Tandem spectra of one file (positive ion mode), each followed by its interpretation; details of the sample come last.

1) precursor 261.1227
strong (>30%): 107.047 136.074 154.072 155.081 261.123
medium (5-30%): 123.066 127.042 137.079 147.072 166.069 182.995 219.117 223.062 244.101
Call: The ion is C14H17N2O3+. Some main peaks are unassigned, so the spectrum may be mixed. Retention time: 90 s.

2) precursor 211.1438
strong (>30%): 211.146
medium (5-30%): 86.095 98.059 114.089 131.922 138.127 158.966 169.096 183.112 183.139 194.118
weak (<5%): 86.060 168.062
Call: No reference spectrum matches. No formula scored well. Mass differences fit C2H4 to 183.112, C3H6 to 169.096. By mass alone: 138.127 C9H16N+, 86.060 C4H8NO+. Retention time: 91 s.

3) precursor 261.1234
strong (>30%): 107.049 [C7H7O+] 113.072 [C5H9N2O+] 136.076 [C8H10NO+] 154.074 [C7H10N2O2+•] 261.124 [precursor]
medium (5-30%): 84.081 [C5H10N+] 98.058 120.073 129.100 146.057 147.034 173.042 220.116 250.093
Call: Tentatively cyclo(tyrosyl-prolyl), O=C1NC(Cc2ccc(O)cc2)C(=O)N2CCCC12 or a related isomer (C14H16N2O3, [M+H]+). Confidence 0.56. Retention time: 92 s.
Chance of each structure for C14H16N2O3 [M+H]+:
- cyclo(tyrosyl-prolyl), O=C1NC(Cc2ccc(O)cc2)C(=O)N2CCCC12 (56%)
- something else (44%)

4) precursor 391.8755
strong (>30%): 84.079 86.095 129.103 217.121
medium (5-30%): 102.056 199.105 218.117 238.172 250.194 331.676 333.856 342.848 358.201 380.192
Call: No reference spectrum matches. No formula scored well. By mass alone: 102.056 C4H8NO2+, 86.095 C5H12N+, 84.079 C5H10N+. Commonly read as 86.095 (leucine or isoleucine immonium), 84.079 (lysine or pipecolate immonium), though other structures fit. Retention time: 96 s.

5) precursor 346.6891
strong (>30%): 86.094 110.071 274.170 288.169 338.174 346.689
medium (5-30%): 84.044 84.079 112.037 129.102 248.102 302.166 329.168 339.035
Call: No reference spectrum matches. No formula scored well. By mass alone: 84.044 C4H6NO+. Commonly read as 84.044 (glutamate or glutamine fragment), though other structures fit. Retention time: 96 s.

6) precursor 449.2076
strong (>30%): 104.053 [C4H10NS+] 116.071 [C5H10NO2+] 130.086 [C6H12NO2+] 185.092 [C8H13N2O3+] 203.102 [C8H15N2O4+] 247.111 [C10H19N2O3S+] 316.133 [C13H22N3O4S+]
medium (5-30%): 112.074 141.066 [C6H9N2O2+] 175.103 204.107 248.109 292.117 [C15H18NO5+] 317.134
Call: [M+H]+ of C18H32N4O7S; probably CSCCC(NC(=O)C(NC(=O)C(N)C(C)O)C(C)O)C(=O)N1CCCC1C(=O)O or a near isomer. Likely class: Carboxylic acids and derivatives. Confidence 0.75. Retention time: 98 s.
Chance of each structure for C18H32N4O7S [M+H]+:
- CSCCC(NC(=O)C(NC(=O)C(N)C(C)O)C(C)O)C(=O)N1CCCC1C(=O)O (75%)
- something else (25%)

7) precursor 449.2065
strong (>30%): 104.052 [C4H10NS+] 116.070 [C5H10NO2+] 175.105 185.091 [C8H13N2O3+] 203.102 [C8H15N2O4+] 247.109 [C10H19N2O3S+] 316.134
medium (5-30%): 84.077 131.080 [C5H11N2O2+] 141.068 157.097 [C7H13N2O2+] 186.096 271.109 [C12H19N2O3S+] 317.133
Call: [M+H]+ of C18H32N4O7S; probably CSCCC(NC(=O)C(NC(=O)C(N)C(C)O)C(C)O)C(=O)N1CCCC1C(=O)O or a near isomer. Likely class: Carboxylic acids and derivatives. Confidence 0.76. Retention time: 98 s.
Chance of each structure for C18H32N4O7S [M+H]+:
- CSCCC(NC(=O)C(NC(=O)C(N)C(C)O)C(C)O)C(=O)N1CCCC1C(=O)O (76%)
- something else (24%)

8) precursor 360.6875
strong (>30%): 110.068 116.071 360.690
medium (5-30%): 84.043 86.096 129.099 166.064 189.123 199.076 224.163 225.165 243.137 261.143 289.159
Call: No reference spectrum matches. No formula scored well. By mass alone: 116.071 C5H10NO2+, 86.096 C5H12N+. Commonly read as 86.096 (leucine or isoleucine immonium), though other structures fit. Retention time: 98 s.

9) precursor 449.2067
strong (>30%): 104.052 [C4H10NS+] 116.071 [C5H10NO2+] 130.086 [C6H12NO2+] 185.092 [C8H13N2O3+] 203.104 [C11H13N3O+•] 247.110 [C10H19N2O3S+] 316.130
medium (5-30%): 112.075 [C6H10NO+] 141.068 [C11H9+] 157.099 170.060 175.109 [C10H13N3+•] 233.094 334.142 [C13H24N3O5S+]
Call: Tentatively CSCCC(NC(=O)C(NC(=O)C(N)C(C)O)C(C)O)C(=O)N1CCCC1C(=O)O or a related isomer (C18H32N4O7S, [M+H]+). Likely class: Carboxylic acids and derivatives. Confidence 0.52. Retention time: 99 s.
Chance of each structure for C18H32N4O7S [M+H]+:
- CSCCC(NC(=O)C(NC(=O)C(N)C(C)O)C(C)O)C(=O)N1CCCC1C(=O)O (52%)
- something else (48%)

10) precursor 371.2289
strong (>30%): 84.081 [C5H10N+] 129.103 240.133 [C11H18N3O3+] 258.143 [C11H20N3O4+] 371.229 [precursor]
medium (5-30%): 86.095 [C5H12N+] 100.115 136.074 [C6H8N4+•] 166.093 223.087 241.137 242.195 254.154 310.133
Call: Ion formula probably C17H31N4O5+. Confidence 0.54. Retention time: 99 s.

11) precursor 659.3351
strong (>30%): 659.336 [precursor]
medium (5-30%): 129.100 132.076 [C4H10N3O2+] 147.075 [C5H11N2O3+] 171.111 209.056 243.107 278.082 355.126 384.221 390.164 512.284 642.314 657.298
Call: Likely formula C27H46N8O11 ([M+H]+, ion C27H47N8O11+). Likely class: Polypeptides. A better scan would help confirm this. Confidence 0.87. Retention time: 101 s.

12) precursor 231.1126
strong (>30%): 158.096 [C11H12N+ (C2H3NO2 lost)] 214.086 [C13H12NO2+ (NH3 lost)]
medium (5-30%): 115.055 [C9H7+] 130.066 [C9H8N+ indolylmethyl (quinolinium)] 133.092 143.073 [C10H9N+•] 144.082 147.064 159.102 167.069 168.078 171.103 188.072 231.111 [precursor]
Call: Likely Tetrahydroharman-3-carboxylic acid, CC1NC(C(=O)O)Cc2c1[nH]c1ccccc21 (C13H14N2O2, [M+H]+). Likely class: Harmala alkaloids. A better scan would help confirm this. Confidence 0.80. Retention time: 102 s.
Chance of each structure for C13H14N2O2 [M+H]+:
- Tetrahydroharman-3-carboxylic acid, CC1NC(C(=O)O)Cc2c1[nH]c1ccccc21 (80%)
- something else (20%)

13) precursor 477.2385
strong (>30%): 214.053 [C9H12NO3S+] 229.155 [C11H21N2O3+] 249.089
medium (5-30%): 86.098 111.054 125.071 [C6H9N2O+] 150.056 [C8H8NO2+] 151.059 [C5H11O5+] 157.099 167.078 168.064 187.075 [C12H11O2+] 188.036 [C7H10NO3S+] 230.159
Call: Likely formula C20H36N4O7S ([M+H]+, ion C20H37N4O7S+). Likely class: Polypeptides. Confidence 0.86. Retention time: 102 s.
Chance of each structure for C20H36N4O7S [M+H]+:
- CCC(C)C(NC(=O)C1CCCN1C(=O)C(CCS(C)=O)NC(=O)C(N)C(C)O)C(=O)O (in silico) (8%)
- CC(C)CC(NC(=O)C1CCCN1C(=O)C(CCS(C)=O)NC(=O)C(N)C(C)O)C(=O)O (in silico) (3%)
- something else (89%)

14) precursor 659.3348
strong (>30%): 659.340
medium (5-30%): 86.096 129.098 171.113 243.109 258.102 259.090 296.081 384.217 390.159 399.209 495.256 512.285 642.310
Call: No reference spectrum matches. No formula scored well. Mass differences fit NH3 to 642.310. By mass alone: 86.096 C5H12N+. Commonly read as 86.096 (leucine or isoleucine immonium), though other structures fit. Retention time: 102 s.

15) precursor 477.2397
strong (>30%): 229.154 [C11H21N2O3+] 249.087 [C12H13N2O4+]
medium (5-30%): 110.074 150.051 [C3H8N3O4+] 151.061 [C6H7N4O+] 157.097 [C7H13N2O2+] 168.063 214.054 230.117 [C14H16NO2+] 250.094 474.249
weak (<5%): 210.128 456.256 475.246
Call: Likely formula C20H36N4O7S ([M+H]+, ion C20H37N4O7S+). Confidence 0.87. Retention time: 103 s.
Chance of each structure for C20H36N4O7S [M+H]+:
- CCC(C)C(NC(=O)C1CCCN1C(=O)C(CCS(C)=O)NC(=O)C(N)C(C)O)C(=O)O (in silico) (8%)
- CC(C)CC(NC(=O)C1CCCN1C(=O)C(CCS(C)=O)NC(=O)C(N)C(C)O)C(=O)O (in silico) (3%)
- something else (89%)

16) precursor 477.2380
strong (>30%): 151.062 [C8H9NO2+•] 229.153 [C11H21N2O3+] 249.092
medium (5-30%): 84.082 86.096 [C5H12N+] 124.039 [C6H6NO2+] 150.052 168.063 237.021 257.098 [C16H17OS+] 306.824 376.184 [C19H26N3O5+] 446.727 475.242
Call: Likely formula C20H36N4O7S ([M+H]+, ion C20H37N4O7S+). A better scan would help confirm this. Confidence 0.86. Retention time: 105 s.
Chance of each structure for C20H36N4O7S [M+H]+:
- CCC(C)C(NC(=O)C1CCCN1C(=O)C(CCS(C)=O)NC(=O)C(N)C(C)O)C(=O)O (in silico) (7%)
- CC(C)CC(NC(=O)C1CCCN1C(=O)C(CCS(C)=O)NC(=O)C(N)C(C)O)C(=O)O (in silico) (3%)
- something else (90%)

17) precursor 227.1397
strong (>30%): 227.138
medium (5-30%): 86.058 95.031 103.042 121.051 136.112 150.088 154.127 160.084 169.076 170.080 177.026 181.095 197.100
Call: The ion is C11H19N2O3+. A better scan would help confirm this. Retention time: 108 s.

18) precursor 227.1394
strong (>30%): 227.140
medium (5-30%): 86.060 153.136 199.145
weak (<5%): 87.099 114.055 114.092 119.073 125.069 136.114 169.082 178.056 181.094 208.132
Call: Tentatively cyclo(L-Leu-L-4-Hyp), CC(C)CC1NC(=O)C2CC(O)CN2C1=O or a related isomer (C11H18N2O3, [M+H]+). Retention time: 109 s.

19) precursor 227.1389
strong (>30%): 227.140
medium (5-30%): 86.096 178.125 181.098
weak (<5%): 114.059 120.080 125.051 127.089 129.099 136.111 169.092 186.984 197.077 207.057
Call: Ion formula probably C11H19N2O3+. Retention time: 114 s.

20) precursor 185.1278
strong (>30%): 86.096 [C5H12N+ (C4H5NO2 lost)] 185.129 [precursor]
medium (5-30%): 97.997 106.934 112.110 113.034 [C4H5N2O2+ (C5H12 lost)] 114.091 [C6H12NO+ (C3H5NO lost)] 114.116 115.091 128.064 140.106 [C8H14NO+ (CH3NO lost)] 147.956 155.062 163.942
Call: Likely formula C9H16N2O2 ([M+H]+, ion C9H17N2O2+). A better scan would help confirm this. Confidence 0.92. Retention time: 114 s.
Chance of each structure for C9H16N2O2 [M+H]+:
- 3-[(2S)-Butan-2-yl]-6-methylpiperazine-2,5-dione, CCC(C)C1NC(=O)C(C)NC1=O (29%)
- 3-methyl-6-(2-methylpropyl)piperazine-2,5-dione, CC(C)CC1NC(=O)C(C)NC1=O (6%)
- something else (65%)

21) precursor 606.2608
strong (>30%): 203.100 217.079 [C6H11N5O4+•] 231.097 [C9H15N2O5+] 245.078 346.125 [C13H20N3O8+] 358.155 [C10H24N5O9+] 475.169 606.262 [precursor]
medium (5-30%): 168.062 226.110 [C14H14N2O+•] 243.136 376.172 447.166 588.268
Call: Likely formula C24H39N5O13 ([M+H]+, ion C24H40N5O13+). A better scan would help confirm this. Confidence 0.91. Retention time: 114 s.

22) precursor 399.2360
strong (>30%): 399.235 [precursor]
medium (5-30%): 86.095 [C5H12N+] 158.091 [C6H12N3O2+] 181.095 286.154 [C16H20N3O2+]
weak (<5%): 84.081 [C5H10N+] 95.060 [C5H7N2+] 115.090 116.071 [C5H10NO2+] 154.058 162.109 209.097 210.101 [C13H12N3+] 251.110 [C6H15N6O5+]
Call: Likely formula C17H30N6O5 ([M+H]+, ion C17H31N6O5+). A better scan would help confirm this. Confidence 0.73. Retention time: 116 s.

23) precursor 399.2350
strong (>30%): 399.234 [precursor]
medium (5-30%): 84.043 [C4H6NO+] 115.087 [C5H11N2O+] 181.098 [C9H13N2O2+] 209.094 286.151 [C11H20N5O4+]
weak (<5%): 84.083 87.097 125.075 129.101 132.102 [C6H14NO2+] 139.049 155.078 227.101 [C10H15N2O4+]
Call: Likely formula C17H30N6O5 ([M+H]+, ion C17H31N6O5+). A better scan would help confirm this. Confidence 0.75. Retention time: 117 s.

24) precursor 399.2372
strong (>30%): 399.236 [precursor]
medium (5-30%): 86.097 [C5H12N+] 95.057 112.085 115.085 [C5H11N2O+] 129.065 [C5H9N2O2+] 180.065 [C9H10NO3+] 184.107 [C8H14N3O2+] 209.093 [C13H11N3+•] 227.112 [C9H15N4O3+] 229.170 [C15H21N2+] 234.115 252.098 [C11H14N3O4+] 286.151 [C11H20N5O4+]
Call: Ion formula probably C17H31N6O5+. A better scan would help confirm this. Confidence 0.61. Retention time: 118 s.

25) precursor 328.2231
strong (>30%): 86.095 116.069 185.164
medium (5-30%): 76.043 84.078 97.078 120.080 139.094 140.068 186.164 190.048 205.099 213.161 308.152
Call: Likely formula C16H29N3O4 ([M+H]+, ion C16H30N3O4+). Some main peaks are unassigned, so the spectrum may be mixed. Retention time: 118 s.

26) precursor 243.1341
strong (>30%): 86.096 [C5H12N+] 120.080 [C8H10N+] 197.130 225.123 [C11H17N2O3+ (H2O lost)]
medium (5-30%): 84.043 [C4H6NO+] 112.101 117.070 [C9H9+] 120.060 129.101 130.049 [C5H8NO3+] 141.078 229.044 230.198 243.133 [precursor]
Call: Likely formula C11H18N2O4 ([M+H]+, ion C11H19N2O4+). Confidence 0.94. Retention time: 119 s.
Chance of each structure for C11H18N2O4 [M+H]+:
- CC(C)CC1NC(=O)C(CCC(=O)O)NC1=O (38%)
- Pyroglutamylleucine, CC(C)CC(NC(=O)C1CCC(=O)N1)C(=O)O (6%)
- 3-(5-butan-2-yl-3,6-dioxopiperazin-2-yl)propanoic acid, CCC(C)C1NC(=O)C(CCC(=O)O)NC1=O (6%)
- something else (50%)

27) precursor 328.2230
strong (>30%): 86.096 [C5H12N+] 116.071 [C5H10NO2+] 185.166
medium (5-30%): 84.081 [C5H10N+] 120.083 156.113 [C7H14N3O+] 157.096 [C7H13N2O2+] 186.168 193.104 205.109 213.159 [C11H21N2O2+] 230.151 252.170 [C13H22N3O2+ (C3H8O2 lost)] 320.812
Call: The ion is C16H30N3O4+. Confidence 0.99. Retention time: 119 s.

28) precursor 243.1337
strong (>30%): 84.044 [C4H6NO+] 86.096 [C5H12N+] 197.130 225.133
medium (5-30%): 125.105 138.138 141.969 170.095 174.978 177.094 222.063 223.077 226.126 231.106
Call: Likely formula C11H18N2O4 ([M+H]+, ion C11H19N2O4+). Confidence 0.78. Retention time: 119 s.
Chance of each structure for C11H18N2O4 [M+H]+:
- Pyroglutamylleucine, CC(C)CC(NC(=O)C1CCC(=O)N1)C(=O)O (17%)
- PyroglutamylIsoleucine, CCC(C)C(NC(=O)C1CCC(=O)N1)C(=O)O (7%)
- something else (76%)

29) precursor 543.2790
strong (>30%): 373.174 [C20H25N2O5+]
medium (5-30%): 86.100 102.051 115.087 [C5H11N2O+] 130.050 [C5H8NO3+] 143.118 [C7H15N2O+] 153.103 [C8H13N2O+] 223.065 [C5H11N4O6+] 226.121 245.114 258.111 [C15H16NO3+] 268.165 [C13H22N3O3+] 356.148 [C20H22NO5+] 374.170
Call: Likely formula C23H38N6O9 ([M+H]+, ion C23H39N6O9+). A better scan would help confirm this. Confidence 0.89. Retention time: 120 s.
Chance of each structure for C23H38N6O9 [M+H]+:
- CCC(C)C(NC(=O)CN)C(=O)N1CCCC1C(=O)NC(CCC(N)=O)C(=O)NC(CCC(=O)O)C(=O)O (in silico) (10%)
- CC(C)CC(NC(=O)CN)C(=O)N1CCCC1C(=O)NC(CCC(N)=O)C(=O)NC(CCC(=O)O)C(=O)O (in silico) (8%)
- something else (82%)

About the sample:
Organism listed for the study: Homo sapiens
MS platform: maXis
This injection: extract: SPE, 100% methanol elution; material: culture supernatant; setting: aerobic; method: C18 reverse phase, positive ESI, maXis Impact HD; strain: Escherichia coli 83972 (Serotype ON:KN); medium: reinforced clostridial medium
Data set: HMP cultures full set
Repository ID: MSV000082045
